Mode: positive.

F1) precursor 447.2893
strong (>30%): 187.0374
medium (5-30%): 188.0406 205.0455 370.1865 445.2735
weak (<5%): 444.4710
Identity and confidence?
Formula candidates: C21H45NaO6P+ (score 0.16, explains 82%). tR 7.9 min.

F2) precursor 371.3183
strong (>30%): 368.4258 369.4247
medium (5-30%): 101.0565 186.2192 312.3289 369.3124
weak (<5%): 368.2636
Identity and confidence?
Best ion formula, uncertain: C22H43O4+. Another ion of the same compound would help confirm this. Much of the strong signal is not assigned to this ion. tR 8.0 min.

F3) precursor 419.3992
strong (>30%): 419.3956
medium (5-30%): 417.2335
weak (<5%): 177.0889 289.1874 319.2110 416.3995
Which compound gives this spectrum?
Composition C25H52N2NaO+; not identified further. Another ion of the same compound would help confirm this. tR 8.6 min.

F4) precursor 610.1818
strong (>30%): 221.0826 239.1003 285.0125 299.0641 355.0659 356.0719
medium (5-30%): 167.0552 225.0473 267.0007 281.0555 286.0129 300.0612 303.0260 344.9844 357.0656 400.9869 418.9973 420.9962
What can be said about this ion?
Reads as siloxane background ion. tR 9.5 min.

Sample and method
MS platform: micrOTOF-Q II
This injection: run type: medium control
Dataset: Marine Actinos including LomC and Lym standards
Accession: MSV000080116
